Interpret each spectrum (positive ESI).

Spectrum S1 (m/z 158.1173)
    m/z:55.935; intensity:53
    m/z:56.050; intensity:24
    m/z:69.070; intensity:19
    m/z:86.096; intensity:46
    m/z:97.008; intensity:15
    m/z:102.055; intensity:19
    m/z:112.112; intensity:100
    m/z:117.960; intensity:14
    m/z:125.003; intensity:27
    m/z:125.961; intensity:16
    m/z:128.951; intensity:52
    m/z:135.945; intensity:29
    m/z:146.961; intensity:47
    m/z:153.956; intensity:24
C8H16NO2+; most likely C8H15NO2 as [M+H]+. No structure assigned. Some main peaks are unassigned, so the spectrum may be mixed. Observed at 276 s.

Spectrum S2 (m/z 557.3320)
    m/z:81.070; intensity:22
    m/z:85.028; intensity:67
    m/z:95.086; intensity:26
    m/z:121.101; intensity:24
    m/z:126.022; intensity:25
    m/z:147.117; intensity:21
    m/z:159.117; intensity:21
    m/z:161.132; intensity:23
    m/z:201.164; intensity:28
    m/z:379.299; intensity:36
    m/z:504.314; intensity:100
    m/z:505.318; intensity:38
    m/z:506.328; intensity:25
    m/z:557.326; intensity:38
Small ions: 161.132 C12H17+, 159.117 C12H15+, 147.117 C11H15+, 121.101 C9H13+, 95.086 C7H11+, 85.028 C4H5O2+, 81.070 C6H9+. Formula: undetermined. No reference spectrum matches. Observed at 277 s.

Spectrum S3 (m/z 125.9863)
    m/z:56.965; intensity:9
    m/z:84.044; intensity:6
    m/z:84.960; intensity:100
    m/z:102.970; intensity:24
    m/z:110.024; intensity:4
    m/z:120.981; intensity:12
Probably not a sample metabolite as such: calcium adduct ion, CaC3H4NO2+. Confidence 0.65. Observed at 277 s.

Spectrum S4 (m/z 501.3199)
    m/z:69.071; intensity:32; id:C5H9+
    m/z:81.070; intensity:51; id:C6H9+
    m/z:93.070; intensity:34; id:C7H9+
    m/z:95.085; intensity:82; id:C7H11+
    m/z:107.050; intensity:100; id:C7H7O+
    m/z:107.086; intensity:50; id:C8H11+
    m/z:109.101; intensity:51; id:C8H13+
    m/z:119.086; intensity:53; id:C9H11+
    m/z:121.101; intensity:44; id:C9H13+
    m/z:126.024; intensity:51
    m/z:133.101; intensity:41; id:C10H13+
    m/z:135.119; intensity:33
    m/z:137.135; intensity:46
    m/z:159.117; intensity:37; id:C12H15+
Ion formula probably C30H45O6+. Confidence 0.80. Observed at 277 s.

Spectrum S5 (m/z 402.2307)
    m/z:67.055; intensity:19; id:C5H7+
    m/z:79.054; intensity:10; id:C6H7+
    m/z:81.070; intensity:26; id:C6H9+
    m/z:93.070; intensity:18; id:C7H9+
    m/z:95.085; intensity:23; id:C7H11+
    m/z:107.085; intensity:15; id:C8H11+
    m/z:109.101; intensity:12; id:C8H13+
    m/z:121.101; intensity:29; id:C9H13+
    m/z:126.022; intensity:67; id:C2H8NO3S+
    m/z:135.117; intensity:25; id:C10H15+
    m/z:149.132; intensity:11; id:C11H17+
    m/z:277.215; intensity:100; id:C18H29O2+
    m/z:278.219; intensity:22
    m/z:402.231; intensity:16; id:C20H36NO5S+ (precursor)
A weak lead: FA 18:3;O amide of taurine, C20H35NO5S, [M+H]+. Confidence 0.62. Observed at 279 s.

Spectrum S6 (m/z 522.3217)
    m/z:81.070; intensity:66; id:C6H9+
    m/z:95.086; intensity:77; id:C7H11+
    m/z:107.087; intensity:59; id:C8H11+
    m/z:109.101; intensity:55; id:C8H13+
    m/z:121.101; intensity:55; id:C9H13+
    m/z:126.022; intensity:94; id:C2H8NO3S+
    m/z:135.117; intensity:70; id:C10H15+
    m/z:147.119; intensity:77
    m/z:159.117; intensity:62; id:C12H15+
    m/z:161.135; intensity:80
    m/z:175.148; intensity:57; id:C13H19+
    m/z:201.167; intensity:94; id:C12H25S+
    m/z:379.299; intensity:86; id:C27H39O+
    m/z:504.313; intensity:100; id:C29H46NO4S+ loss of H2O
Ion formula probably C29H48NO5S+. Confidence 0.76. Observed at 280 s.

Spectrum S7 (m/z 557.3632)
    m/z:81.070; intensity:25; id:C6H9+
    m/z:85.028; intensity:27; id:C4H5O2+
    m/z:95.085; intensity:32; id:C7H11+
    m/z:109.101; intensity:25; id:C8H13+
    m/z:126.022; intensity:38; id:C2H8NO3S+
    m/z:135.117; intensity:21; id:C10H15+
    m/z:159.117; intensity:24; id:C12H15+
    m/z:161.135; intensity:24; id:C9H21S+
    m/z:175.151; intensity:25; id:C10H23S+
    m/z:201.164; intensity:34; id:C15H21+
    m/z:379.299; intensity:26
    m/z:504.314; intensity:100; id:C29H46NO4S+ loss of 2 H2O + NH3
    m/z:505.318; intensity:39
    m/z:506.329; intensity:78
C29H53N2O6S+; most likely C29H49NO6S as [M+NH4]+. No structure assigned. Confidence 0.78. Observed at 281 s.

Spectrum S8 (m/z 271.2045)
    m/z:69.070; intensity:24; id:C5H9+
    m/z:81.070; intensity:23; id:C6H9+
    m/z:95.085; intensity:37; id:C7H11+
    m/z:109.101; intensity:46; id:C8H13+
    m/z:121.101; intensity:18; id:C9H13+
    m/z:131.087; intensity:22
    m/z:147.080; intensity:24; id:C10H11O+
    m/z:171.117; intensity:21; id:C13H15+
    m/z:189.128; intensity:42; id:C13H17O+ loss of C6H10
    m/z:197.136; intensity:19
    m/z:238.171; intensity:48; id:C18H22+•
    m/z:253.195; intensity:58; id:C19H25+ loss of H2O
    m/z:254.200; intensity:20
    m/z:254.247; intensity:100
The ion is C19H27O+. Confidence 1.00. Observed at 282 s.
Possible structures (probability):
- C=C1CCCC2(C)c3ccc(C(C)CO)cc3CCC12 as [M+H]+ (in silico): 0.04
- 18-Norabieta-8,11,13-triene-4,15-diol, CC(C)(O)c1ccc2c(c1)CCC1C(C)(O)CCCC21C as [M+H-H2O]+: 0.03
- C=C1CCCC2(C)c3ccc(C(C)(C)O)cc3CCC12 as [M+H]+ (in silico): 0.03
- not listed: 0.90

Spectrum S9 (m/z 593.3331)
    m/z:124.077; intensity:9
    m/z:126.022; intensity:8
    m/z:180.102; intensity:100; id:C10H14NO2+
    m/z:181.106; intensity:10
    m/z:208.067; intensity:4
    m/z:303.169; intensity:47; id:C17H23N2O3+
    m/z:304.172; intensity:9
    m/z:317.231; intensity:2
    m/z:335.236; intensity:8; id:C24H31O+
    m/z:343.172; intensity:3
    m/z:344.172; intensity:7
    m/z:460.251; intensity:4
    m/z:468.249; intensity:3
    m/z:478.262; intensity:8
Tentatively Urobilinogen, CCC1=C(C)C(Cc2[nH]c(Cc3[nH]c(CC4NC(=O)C(C)=C4CC)c(C)c3CCC(=O)O)c(CCC(=O)O)c2C)NC1=O (C33H44N4O6, [M+H]+). Confidence 0.63. Observed at 282 s.
Possible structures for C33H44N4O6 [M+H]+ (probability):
- Urobilinogen, CCC1=C(C)C(Cc2[nH]c(Cc3[nH]c(CC4NC(=O)C(C)=C4CC)c(C)c3CCC(=O)O)c(CCC(=O)O)c2C)NC1=O: 0.63
- CCC1=C(C)C(Cc2[nH]c(Cc3[nH]c(CC4NC(=O)C(CC)=C4C)c(C)c3CCC(=O)O)c(CCC(=O)O)c2C)NC1=O: 0.06
- not listed: 0.31

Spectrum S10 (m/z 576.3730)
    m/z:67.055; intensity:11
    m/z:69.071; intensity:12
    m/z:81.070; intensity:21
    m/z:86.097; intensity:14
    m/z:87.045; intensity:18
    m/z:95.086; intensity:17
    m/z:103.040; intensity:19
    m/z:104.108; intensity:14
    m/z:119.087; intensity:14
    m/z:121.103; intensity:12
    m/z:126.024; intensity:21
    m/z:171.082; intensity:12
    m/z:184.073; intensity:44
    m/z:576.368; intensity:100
Small ions: 104.108 C5H14NO+, 95.086 C7H11+, 87.045 C4H7O2+, 86.097 C5H12N+, 81.070 C6H9+, 69.071 C5H9+, 67.055 C5H7+. Formula: undetermined. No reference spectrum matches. Observed at 282 s.

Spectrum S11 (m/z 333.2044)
    m/z:67.054; intensity:18; id:C5H7+
    m/z:81.070; intensity:27; id:C6H9+
    m/z:95.086; intensity:30; id:C7H11+
    m/z:109.101; intensity:29; id:C8H13+
    m/z:121.103; intensity:20
    m/z:126.022; intensity:100
    m/z:133.101; intensity:17; id:C10H13+
    m/z:135.117; intensity:17; id:C10H15+
    m/z:253.199; intensity:17
    m/z:269.190; intensity:28; id:C19H25O+ loss of CH2O2 + H2O
    m/z:271.205; intensity:31; id:C19H27O+ loss of CH2O3
    m/z:287.200; intensity:43; id:C19H27O2+ loss of CH2O2
    m/z:315.195; intensity:34; id:C20H27O3+ loss of H2O
    m/z:333.205; intensity:62; id:C20H29O4+ (precursor)
C20H29O4+; most likely C20H28O4 as [M+H]+. No structure assigned. Confidence 0.71. Observed at 283 s.

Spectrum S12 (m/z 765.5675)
    m/z:81.070; intensity:9; id:C6H9+
    m/z:135.117; intensity:11; id:C10H15+
    m/z:147.117; intensity:12; id:C11H15+
    m/z:161.132; intensity:9; id:C12H17+
    m/z:215.179; intensity:10; id:C16H23+
    m/z:337.252; intensity:25; id:C24H33O+
    m/z:339.268; intensity:10; id:C24H35O+
    m/z:355.263; intensity:67; id:C24H35O2+
    m/z:356.266; intensity:18
    m/z:357.278; intensity:100; id:C24H37O2+
    m/z:358.282; intensity:22
    m/z:373.273; intensity:46; id:C24H37O3+
    m/z:374.277; intensity:14
    m/z:391.284; intensity:9; id:C24H39O4+
Tentatively CC(CCC(=O)OC1CCC2(C)C(C1)CC(O)C1C2CCC2(C)C(C(C)CCC(=O)O)CCC12)C1CCC2C3C(=O)CC4CC(O)CCC4(C)C3CCC12C or a related isomer (C48H76O7, [M+H]+). This scan alone may not settle the call. Confidence 0.51. Observed at 284 s.
Possible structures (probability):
- CC(CCC(=O)OC1CCC2(C)C(C1)CC(O)C1C2CCC2(C)C(C(C)CCC(=O)O)CCC12)C1CCC2C3C(=O)CC4CC(O)CCC4(C)C3CCC12C as [M+H]+: 0.22
- CC(CCC(=O)O)C1CCC2C3C(O)CC4CC(OC(=O)CCC(C)C5CCC6C7C(O)CC8CC(O)CCC8(C)C7CC(O)C56C)CCC4(C)C3CCC12C as [M+H-H2O]+: 0.07
- CC(CCC(=O)OC1CCC2(C)C(CCC3C2CC(O)C2(C)C(C(C)CCC(=O)O)CCC32)C1)C1CCC2C3CCC4CC(O)CCC4(C)C3CC(=O)C12C as [M+H]+: 0.04
- not listed: 0.67

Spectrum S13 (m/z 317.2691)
    m/z:69.070; intensity:39; id:C5H9+
    m/z:81.070; intensity:30; id:C6H9+
    m/z:83.086; intensity:40; id:C6H11+
    m/z:95.086; intensity:40; id:C7H11+
    m/z:97.101; intensity:34; id:C7H13+
    m/z:109.101; intensity:30; id:C8H13+
    m/z:121.101; intensity:26; id:C9H13+
    m/z:133.101; intensity:35; id:C10H13+
    m/z:147.117; intensity:31; id:C11H15+
    m/z:159.117; intensity:73; id:C12H15+
    m/z:211.148; intensity:29
    m/z:253.195; intensity:100
    m/z:254.198; intensity:30
    m/z:299.241; intensity:49
C18H37O4+; most likely C18H36O4 as [M+H]+. No structure assigned. Confidence 0.98. Observed at 284 s.

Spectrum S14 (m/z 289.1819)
    m/z:67.055; intensity:45; id:C5H7+
    m/z:69.070; intensity:37; id:C5H9+
    m/z:81.070; intensity:93; id:C6H9+
    m/z:93.070; intensity:31; id:C7H9+
    m/z:95.086; intensity:95; id:C7H11+
    m/z:107.087; intensity:38; id:C8H11+
    m/z:109.101; intensity:70; id:C8H13+
    m/z:119.086; intensity:39; id:C9H11+
    m/z:123.117; intensity:38; id:C9H15+
    m/z:133.101; intensity:45; id:C10H13+
    m/z:147.117; intensity:31; id:C11H15+
    m/z:165.164; intensity:87; id:C12H21+
    m/z:189.164; intensity:100; id:C14H21+
    m/z:207.175; intensity:35; id:C14H23O+ loss of C4H2O2
C18H25O3+; most likely C18H24O3 as [M+H]+. No structure assigned. This scan alone may not settle the call. Confidence 0.72. Observed at 285 s.

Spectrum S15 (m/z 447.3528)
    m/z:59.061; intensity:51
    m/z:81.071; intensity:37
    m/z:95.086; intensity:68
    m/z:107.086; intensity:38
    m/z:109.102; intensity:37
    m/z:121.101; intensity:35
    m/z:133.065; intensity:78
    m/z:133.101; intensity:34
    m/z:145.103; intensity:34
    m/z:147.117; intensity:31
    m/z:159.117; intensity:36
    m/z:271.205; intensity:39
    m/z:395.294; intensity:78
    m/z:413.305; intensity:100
Small ions: 159.117 C12H15+, 147.117 C11H15+, 133.101 C10H13+, 121.101 C9H13+, 109.102 C8H13+, 107.086 C8H11+, 95.086 C7H11+, 81.071 C6H9+, 59.061 C2H7N2+. Formula: undetermined. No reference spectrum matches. Observed at 286 s.

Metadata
Species: Mus musculus
Instrument: Q-Exactive
Study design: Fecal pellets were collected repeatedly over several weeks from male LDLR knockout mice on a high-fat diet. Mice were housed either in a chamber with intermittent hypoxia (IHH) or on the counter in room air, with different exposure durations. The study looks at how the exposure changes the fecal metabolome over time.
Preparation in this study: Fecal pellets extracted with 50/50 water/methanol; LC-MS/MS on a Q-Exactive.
Dose: 4 weeks
Cage: 9
Treatment: intermittent hypoxia (IHH)
Latitude and longitude as deposited: 32.84 N, 117.26 W
Time: collection 6
Genotype: LDLR knockout
Extract: 50/50 water/methanol
Material: feces
Medium: high-fat diet
Setting: In chamber
Data set: Mouse Fecal Metabolites
MassIVE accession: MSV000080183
